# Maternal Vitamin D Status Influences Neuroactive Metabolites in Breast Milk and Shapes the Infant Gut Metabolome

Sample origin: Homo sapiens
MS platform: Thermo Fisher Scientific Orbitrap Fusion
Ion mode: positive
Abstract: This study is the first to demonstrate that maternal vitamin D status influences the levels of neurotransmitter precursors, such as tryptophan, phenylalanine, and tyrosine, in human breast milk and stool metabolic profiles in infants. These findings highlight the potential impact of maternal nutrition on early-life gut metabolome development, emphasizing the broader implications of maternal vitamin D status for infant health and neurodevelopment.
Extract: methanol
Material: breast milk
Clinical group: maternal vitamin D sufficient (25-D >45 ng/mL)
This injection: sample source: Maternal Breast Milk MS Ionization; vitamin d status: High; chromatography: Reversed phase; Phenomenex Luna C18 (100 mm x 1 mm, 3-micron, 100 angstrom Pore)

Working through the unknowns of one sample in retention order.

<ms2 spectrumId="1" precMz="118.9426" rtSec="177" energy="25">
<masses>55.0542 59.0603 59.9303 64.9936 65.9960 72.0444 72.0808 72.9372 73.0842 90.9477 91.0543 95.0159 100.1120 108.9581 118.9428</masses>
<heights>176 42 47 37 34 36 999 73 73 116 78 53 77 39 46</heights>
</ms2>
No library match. No formula scored well. Neutral losses: CO to 90.9477.

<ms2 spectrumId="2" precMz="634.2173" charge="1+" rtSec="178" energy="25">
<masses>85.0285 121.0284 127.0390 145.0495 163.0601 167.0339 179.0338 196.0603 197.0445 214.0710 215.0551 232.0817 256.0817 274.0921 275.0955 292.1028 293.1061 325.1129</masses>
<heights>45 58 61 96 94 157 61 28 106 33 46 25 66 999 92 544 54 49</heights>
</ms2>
Assigned ions: 292.1028 C11H18NO8+, 274.0921 C11H16NO7+, 167.0339 C8H7O4+. Ion C23H40NO19+, likely [M+H]+ of C23H39NO19; structure open.
Ranked candidates for C23H39NO19 [M+H]+: 0.30 Glycan 3'-Sialyllactose, CC(=O)NC1C(O)CC(OC2C(O)C(CO)OC(OC3C(CO)OC(O)C(O)C3O)C2O)(C(=O)O)OC1C(O)C(O)CO | 0.15 Glycan 6'-Sialyllactose, CC(=O)NC1C(O)CC(OCC2OC(OC3C(CO)OC(O)C(O)C3O)C(O)C(O)C2O)(C(=O)O)OC1C(O)C(O)CO | 0.09 3'-Sialyllactose, CC(=O)NC1C(O)CC(OC2C(O)C(CO)OC(OC(C(O)CO)C(O)C(O)C=O)C2O)(C(=O)O)OC1C(O)C(O)CO | 0.06 CC(=O)NC1C(O)CC(OCC2OC(OC(C(O)CO)C(O)C(O)C=O)C(O)C(O)C2O)(C(=O)O)OC1C(O)C(O)CO | 0.04 CC(=O)NC1C(O)CC(OC2C(O)C(CO)OC(OC3C(O)C(O)OC(CO)C3O)C2O)(C(=O)O)OC1C(O)C(O)CO | 0.36 none of these

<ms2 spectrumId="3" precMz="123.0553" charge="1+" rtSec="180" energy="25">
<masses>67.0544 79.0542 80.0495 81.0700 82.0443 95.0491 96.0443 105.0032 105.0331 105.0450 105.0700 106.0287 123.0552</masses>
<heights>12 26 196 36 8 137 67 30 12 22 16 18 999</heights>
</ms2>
[M+H]+ of C6H6N2O, probably Nicotinamide, NC(=O)c1cccnc1. Likely class: Pyridines and derivatives.
Ranked candidates for C6H6N2O [M+H]+: 0.82 Nicotinamide, NC(=O)c1cccnc1 | 0.18 none of these

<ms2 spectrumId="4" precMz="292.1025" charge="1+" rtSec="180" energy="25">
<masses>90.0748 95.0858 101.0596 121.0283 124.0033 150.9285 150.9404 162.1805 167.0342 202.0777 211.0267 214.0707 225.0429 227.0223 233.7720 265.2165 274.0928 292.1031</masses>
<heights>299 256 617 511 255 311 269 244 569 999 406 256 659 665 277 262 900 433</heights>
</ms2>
Best ion formula, uncertain: C11H18NO8+.

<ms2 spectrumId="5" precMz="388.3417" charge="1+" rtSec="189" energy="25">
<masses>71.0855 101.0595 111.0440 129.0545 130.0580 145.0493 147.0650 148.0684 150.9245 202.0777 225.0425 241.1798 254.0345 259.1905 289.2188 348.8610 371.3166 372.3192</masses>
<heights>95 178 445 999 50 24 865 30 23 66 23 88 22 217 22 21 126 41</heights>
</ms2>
Fragments: 147.0650 C6H11O4+, 129.0545 C6H9O3+. [M+NH4]+ of C22H42O4, probably Di(2-ethylhexyl) adipate, CCCCC(CC)COC(=O)CCCCC(=O)OCC(CC)CCCC.
Ranked candidates for C22H42O4 [M+NH4]+: 0.70 Di(2-ethylhexyl) adipate, CCCCC(CC)COC(=O)CCCCC(=O)OCC(CC)CCCC | 0.13 Dioctyl adipate, CCCCCCCCOC(=O)CCCCC(=O)OCCCCCCCC | 0.03 bis(6-methylheptyl) hexanedioate, CC(C)CCCCCOC(=O)CCCCC(=O)OCCCCCC(C)C | 0.03 bis(2,2,4-trimethylpentyl) hexanedioate, CC(C)CC(C)(C)COC(=O)CCCCC(=O)OCC(C)(C)CC(C)C | 0.11 none of these

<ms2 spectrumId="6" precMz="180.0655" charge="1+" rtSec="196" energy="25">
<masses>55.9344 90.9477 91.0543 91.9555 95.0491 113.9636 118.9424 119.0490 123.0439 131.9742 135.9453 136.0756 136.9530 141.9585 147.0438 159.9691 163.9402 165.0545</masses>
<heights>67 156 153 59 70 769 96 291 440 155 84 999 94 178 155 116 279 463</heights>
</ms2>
Composition C9H10NO3+; not identified further. A better scan would help confirm this.

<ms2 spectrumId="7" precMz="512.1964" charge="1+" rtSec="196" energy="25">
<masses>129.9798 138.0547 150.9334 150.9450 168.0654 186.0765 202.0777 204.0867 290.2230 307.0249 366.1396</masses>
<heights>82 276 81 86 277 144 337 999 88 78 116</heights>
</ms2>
Assigned ions: 204.0867 C8H14NO5+, 168.0654 C8H10NO3+. [M+H-H2O]+ of C20H35NO15; a weak lead is globo-H, CC(=O)NC1C(O)OC(CO)C(O)C1OC1OC(CO)C(O)C(O)C1OC1OC(C)C(O)C(O)C1O or something close to it. Likely class: Organooxygen compounds.
Ranked candidates for C20H35NO15 [M+H-H2O]+: 0.18 globo-H, CC(=O)NC1C(O)OC(CO)C(O)C1OC1OC(CO)C(O)C(O)C1OC1OC(C)C(O)C(O)C1O | 0.08 Glycan Le-X Trisaccharide, CC(=O)NC1C(O)OC(CO)C(OC2OC(CO)C(O)C(O)C2O)C1OC1OC(C)C(O)C(O)C1O | 0.06 Glycan Le-A Trisaccharide, CC(=O)NC1C(O)OC(CO)C(OC2OC(C)C(O)C(O)C2O)C1OC1OC(CO)C(O)C(O)C1O | 0.68 none of these

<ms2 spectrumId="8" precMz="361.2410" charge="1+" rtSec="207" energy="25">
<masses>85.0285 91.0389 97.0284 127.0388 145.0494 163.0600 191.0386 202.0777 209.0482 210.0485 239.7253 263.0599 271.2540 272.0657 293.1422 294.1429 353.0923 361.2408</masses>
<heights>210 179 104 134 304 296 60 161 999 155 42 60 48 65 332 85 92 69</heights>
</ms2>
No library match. No formula scored well. Small ions: 127.0388 C6H7O3+, 91.0389 C3H7O3+, 85.0285 C4H5O2+.

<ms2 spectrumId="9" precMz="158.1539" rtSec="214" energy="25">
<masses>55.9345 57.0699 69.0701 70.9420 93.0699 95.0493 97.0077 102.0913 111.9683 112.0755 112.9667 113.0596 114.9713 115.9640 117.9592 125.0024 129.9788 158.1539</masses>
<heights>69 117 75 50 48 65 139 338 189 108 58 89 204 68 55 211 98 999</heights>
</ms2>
Fragment formulas: 102.0913 C5H12NO+, 57.0699 C4H9+. Composition C9H20NO+; not identified further.

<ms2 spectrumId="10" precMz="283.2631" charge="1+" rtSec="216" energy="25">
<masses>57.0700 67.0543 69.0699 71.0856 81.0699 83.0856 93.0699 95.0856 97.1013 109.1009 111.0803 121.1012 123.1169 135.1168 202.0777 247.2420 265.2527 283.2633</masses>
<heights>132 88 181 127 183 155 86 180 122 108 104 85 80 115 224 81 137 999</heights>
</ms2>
Assigned ions: 265.2527 C18H33O+, 95.0856 C7H11+, 83.0856 C6H11+, 81.0699 C6H9+, 69.0699 C5H9+, 57.0700 C4H9+. Ion C18H35O2+, likely [M+H]+ of C18H34O2; structure open.

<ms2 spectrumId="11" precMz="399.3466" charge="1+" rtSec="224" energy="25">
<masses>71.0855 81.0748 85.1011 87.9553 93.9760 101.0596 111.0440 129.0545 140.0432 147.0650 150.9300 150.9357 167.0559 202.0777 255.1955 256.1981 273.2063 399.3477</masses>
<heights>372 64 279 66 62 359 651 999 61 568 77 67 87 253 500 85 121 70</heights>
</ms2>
Peaks explained: 147.0650 C6H11O4+, 129.0545 C6H9O3+, 111.0440 C6H7O2+. Ion C24H47O4+, likely [M+H]+ of C24H46O4; structure open. Likely class: Fatty Acyls.
Ranked candidates for C24H46O4 [M+H]+: 0.21 bis(7-methyloctyl) hexanedioate, CC(C)CCCCCCOC(=O)CCCCC(=O)OCCCCCCC(C)C | 0.05 bis(3,5,5-trimethylhexyl) hexanedioate, CC(CCOC(=O)CCCCC(=O)OCCC(C)CC(C)(C)C)CC(C)(C)C | 0.74 none of these

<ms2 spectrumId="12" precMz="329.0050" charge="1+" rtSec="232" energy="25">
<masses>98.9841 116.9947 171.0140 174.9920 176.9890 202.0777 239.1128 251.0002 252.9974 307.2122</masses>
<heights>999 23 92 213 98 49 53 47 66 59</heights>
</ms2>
Best ion formula, uncertain: C9H19Cl3O4P+. The selected precursor is its M+2 isotope peak.

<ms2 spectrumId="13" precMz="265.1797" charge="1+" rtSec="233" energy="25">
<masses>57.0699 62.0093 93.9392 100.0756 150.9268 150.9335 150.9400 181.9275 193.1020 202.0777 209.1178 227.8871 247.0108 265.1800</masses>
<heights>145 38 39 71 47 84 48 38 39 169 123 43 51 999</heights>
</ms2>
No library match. No formula scored well. Neutral losses: C4H8 to 209.1178. Small ions: 100.0756 C5H10NO+, 57.0699 C4H9+.

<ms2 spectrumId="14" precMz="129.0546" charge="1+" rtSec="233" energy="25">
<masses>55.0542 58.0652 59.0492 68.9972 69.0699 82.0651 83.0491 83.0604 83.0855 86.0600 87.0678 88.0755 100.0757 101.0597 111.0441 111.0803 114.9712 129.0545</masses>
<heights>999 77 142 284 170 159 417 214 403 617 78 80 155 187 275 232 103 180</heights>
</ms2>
Main product ions: 83.0491 C5H7O+, 68.9972 C3HO2+, 55.0542 C4H7+. Ion C6H9O3+, likely [M+H]+ of C6H8O3; structure open.
Ranked candidates: 0.23 Sotolon, CC1=C(O)C(=O)OC1C as [M+H]+ | 0.12 adipic acid, O=C(O)CCCCC(=O)O as [M+H-H2O]+ | 0.06 Oxepane-2,7-dione, O=C1CCCCC(=O)O1 as [M+H]+ | 0.59 none of these

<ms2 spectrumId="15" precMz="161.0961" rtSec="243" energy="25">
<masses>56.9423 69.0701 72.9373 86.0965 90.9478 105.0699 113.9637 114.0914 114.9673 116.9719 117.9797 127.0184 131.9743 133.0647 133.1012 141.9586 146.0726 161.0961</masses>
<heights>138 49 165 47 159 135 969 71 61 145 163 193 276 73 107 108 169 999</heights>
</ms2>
Best ion formula, uncertain: C11H13O+. This spectrum alone may not be enough to confirm it. Some main peaks are unassigned, so the spectrum may be mixed.

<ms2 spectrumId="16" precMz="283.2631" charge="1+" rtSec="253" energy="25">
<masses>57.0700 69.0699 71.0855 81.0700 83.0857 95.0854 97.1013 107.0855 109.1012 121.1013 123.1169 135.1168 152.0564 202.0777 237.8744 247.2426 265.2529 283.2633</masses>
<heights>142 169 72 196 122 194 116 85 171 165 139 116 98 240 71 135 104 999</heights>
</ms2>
Fragments: 109.1012 C8H13+, 95.0854 C7H11+, 81.0700 C6H9+, 69.0699 C5H9+. Ion C18H35O2+, likely [M+H]+ of C18H34O2; structure open.

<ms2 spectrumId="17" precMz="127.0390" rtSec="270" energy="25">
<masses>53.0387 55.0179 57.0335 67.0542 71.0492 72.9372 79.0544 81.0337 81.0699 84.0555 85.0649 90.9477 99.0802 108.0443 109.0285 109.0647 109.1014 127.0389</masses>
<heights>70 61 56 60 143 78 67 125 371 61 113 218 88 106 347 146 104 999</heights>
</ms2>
Main product ions: 109.0285 C6H5O2+, 81.0337 C5H5O+, 71.0492 C4H7O+, 53.0387 C4H5+. Composition C6H7O3+; not identified further.

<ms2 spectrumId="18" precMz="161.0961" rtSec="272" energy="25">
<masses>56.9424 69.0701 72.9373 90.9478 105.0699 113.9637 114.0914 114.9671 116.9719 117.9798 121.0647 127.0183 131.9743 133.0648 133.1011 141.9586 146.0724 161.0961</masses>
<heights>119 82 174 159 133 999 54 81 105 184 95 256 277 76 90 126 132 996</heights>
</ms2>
Best ion formula, uncertain: C11H13O+. This spectrum alone may not be enough to confirm it. Some main peaks are unassigned, so the spectrum may be mixed.

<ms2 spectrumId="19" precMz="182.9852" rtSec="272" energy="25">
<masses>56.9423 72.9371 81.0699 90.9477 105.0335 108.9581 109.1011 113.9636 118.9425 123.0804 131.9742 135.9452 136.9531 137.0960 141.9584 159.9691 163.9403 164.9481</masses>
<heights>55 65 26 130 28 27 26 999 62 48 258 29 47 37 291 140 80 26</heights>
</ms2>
Likely inorganic or metal-containing ion. The spectrum may be mixed.

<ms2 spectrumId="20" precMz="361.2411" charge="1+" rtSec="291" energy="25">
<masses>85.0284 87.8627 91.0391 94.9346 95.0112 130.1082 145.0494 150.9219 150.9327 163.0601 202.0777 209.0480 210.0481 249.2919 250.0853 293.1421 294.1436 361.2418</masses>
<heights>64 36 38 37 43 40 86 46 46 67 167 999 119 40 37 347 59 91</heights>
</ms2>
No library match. No formula scored well. Small ions: 85.0284 C4H5O2+.

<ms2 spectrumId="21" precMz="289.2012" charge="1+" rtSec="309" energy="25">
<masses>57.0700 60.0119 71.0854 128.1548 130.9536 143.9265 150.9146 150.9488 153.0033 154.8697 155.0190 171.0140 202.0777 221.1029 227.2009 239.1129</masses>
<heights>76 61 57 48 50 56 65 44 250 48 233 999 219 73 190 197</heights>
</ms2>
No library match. No formula scored well. Small ions: 71.0854 C5H11+, 57.0700 C4H9+.

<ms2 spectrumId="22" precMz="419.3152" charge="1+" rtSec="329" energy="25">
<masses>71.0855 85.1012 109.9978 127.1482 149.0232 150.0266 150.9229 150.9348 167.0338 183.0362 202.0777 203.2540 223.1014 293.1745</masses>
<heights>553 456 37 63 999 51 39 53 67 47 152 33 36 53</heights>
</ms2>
Fragments: 149.0232 C8H5O3+, 85.1012 C6H13+, 71.0855 C5H11+. [M+H]+ of C26H42O4; probably Diisononyl phthalate, CC(C)CCCCCCOC(=O)c1ccccc1C(=O)OCCCCCCC(C)C or a near isomer.
Ranked candidates for C26H42O4 [M+H]+: 0.20 Diisononyl phthalate, CC(C)CCCCCCOC(=O)c1ccccc1C(=O)OCCCCCCC(C)C | 0.09 Bis(3,5,5-trimethylhexyl) phthalate, CC(CCOC(=O)c1ccccc1C(=O)OCCC(C)CC(C)(C)C)CC(C)(C)C | 0.05 bis(2,4-dimethylheptyl) benzene-1,2-dicarboxylate, CCCC(C)CC(C)COC(=O)c1ccccc1C(=O)OCC(C)CC(C)CCC | 0.04 Dinonyl phthalate, CCCCCCCCCOC(=O)c1ccccc1C(=O)OCCCCCCCCC | 0.62 none of these

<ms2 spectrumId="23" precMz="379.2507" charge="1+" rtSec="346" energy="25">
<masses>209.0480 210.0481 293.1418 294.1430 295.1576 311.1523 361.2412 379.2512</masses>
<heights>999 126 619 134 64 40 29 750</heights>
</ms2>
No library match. Ranked ion formulas (unconfirmed): C19H39O5S+ 0.89. Top candidate: [M+H]+ of C19H38O5S. Assuming C19H39O5S+: fragment formulas: 295.1576 C13H27O5S+, 293.1418 C13H25O5S+, 209.0480 C7H13O5S+.

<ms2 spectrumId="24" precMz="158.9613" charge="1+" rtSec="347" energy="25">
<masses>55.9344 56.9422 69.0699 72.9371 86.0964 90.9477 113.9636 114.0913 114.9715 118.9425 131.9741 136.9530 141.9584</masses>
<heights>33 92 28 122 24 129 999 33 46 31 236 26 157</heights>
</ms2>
Likely inorganic or metal-containing ion.

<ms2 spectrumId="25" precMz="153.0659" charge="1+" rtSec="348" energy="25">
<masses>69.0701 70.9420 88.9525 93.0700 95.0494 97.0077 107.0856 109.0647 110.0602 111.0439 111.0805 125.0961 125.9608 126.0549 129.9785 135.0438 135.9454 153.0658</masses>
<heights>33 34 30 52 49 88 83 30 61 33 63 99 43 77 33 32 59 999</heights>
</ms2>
Assigned ions: 126.0549 C6H8NO2+, 110.0602 C6H8NO+. Best ion formula, uncertain: C7H9N2O2+. The spectrum may be mixed.
